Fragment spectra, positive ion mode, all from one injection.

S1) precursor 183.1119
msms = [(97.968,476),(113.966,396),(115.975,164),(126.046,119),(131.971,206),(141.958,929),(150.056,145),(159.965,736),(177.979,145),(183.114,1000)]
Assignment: Not annotated. It comes off at 36 s.

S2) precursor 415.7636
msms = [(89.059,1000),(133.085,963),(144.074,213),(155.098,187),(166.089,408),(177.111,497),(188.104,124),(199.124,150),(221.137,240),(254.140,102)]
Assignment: Fragments with one fitting formula: 89.059 C4H9O2+. It comes off at 197 s.

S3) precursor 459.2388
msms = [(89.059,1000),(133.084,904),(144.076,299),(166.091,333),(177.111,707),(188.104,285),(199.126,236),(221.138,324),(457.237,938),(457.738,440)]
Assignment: Tentative composition C26H35O7+. This ion alone may not settle the call. Much of the strong signal is not assigned to this ion. It comes off at 201 s.

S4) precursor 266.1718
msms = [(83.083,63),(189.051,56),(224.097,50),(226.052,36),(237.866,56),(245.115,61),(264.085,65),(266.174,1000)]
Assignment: The ion is C13H25NNaO3+. This ion alone may not settle the call. It comes off at 245 s.

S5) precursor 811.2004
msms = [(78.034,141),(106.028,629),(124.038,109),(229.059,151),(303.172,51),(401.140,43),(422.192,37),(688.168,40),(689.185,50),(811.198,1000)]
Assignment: Tentatively inositol hexanicotinate, O=C(OC1C(OC(=O)c2cccnc2)C(OC(=O)c2cccnc2)C(OC(=O)c2cccnc2)C(OC(=O)c2cccnc2)C1OC(=O)c1cccnc1)c1cccnc1 (C42H30N6O12, [M+H]+). Confidence 0.66. It comes off at 251 s.
Ranked candidates for C42H30N6O12 [M+H]+: inositol hexanicotinate, O=C(OC1C(OC(=O)c2cccnc2)C(OC(=O)c2cccnc2)C(OC(=O)c2cccnc2)C(OC(=O)c2cccnc2)C1OC(=O)c1cccnc1)c1cccnc1: 0.66; O=C(OC1C(OC(=O)c2cccnc2)C(OC(=O)c2cccnc2)C(OC(=O)c2cccnc2)C(OC(=O)c2cccnc2)C1OC(=O)c1cccnc1)c1ccncc1: 0.06; O=C(OC1C(OC(=O)c2cccnc2)C(OC(=O)c2cccnc2)C(OC(=O)c2ccccn2)C(OC(=O)c2cccnc2)C1OC(=O)c1cccnc1)c1cccnc1: 0.05; not listed: 0.23
Peak formulas, by exact mass: 811.198 precursor; 229.059 C12H9N2O3+; 124.038 C6H6NO2+; 78.034 C5H4N+

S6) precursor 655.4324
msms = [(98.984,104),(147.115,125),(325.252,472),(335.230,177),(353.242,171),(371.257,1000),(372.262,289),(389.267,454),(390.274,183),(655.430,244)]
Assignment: No confident match or formula. It comes off at 309 s.

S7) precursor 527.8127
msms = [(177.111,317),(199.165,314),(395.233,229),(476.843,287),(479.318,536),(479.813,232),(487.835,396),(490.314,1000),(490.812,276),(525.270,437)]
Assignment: No confident match or formula. It comes off at 340 s.

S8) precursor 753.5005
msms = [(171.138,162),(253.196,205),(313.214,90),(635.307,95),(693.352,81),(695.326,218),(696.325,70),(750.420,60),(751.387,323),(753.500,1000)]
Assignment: Unknown. It comes off at 350 s.

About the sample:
Organism: Homo sapiens
Acquired on: maXis impact HD
Extract: 90% ethanol-water
Material: stool (fecal swab)
Method: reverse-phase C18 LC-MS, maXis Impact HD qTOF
Data set: American Gut Phase 1 - Metabolomics
Keywords: human, stool, fecal, metabolome
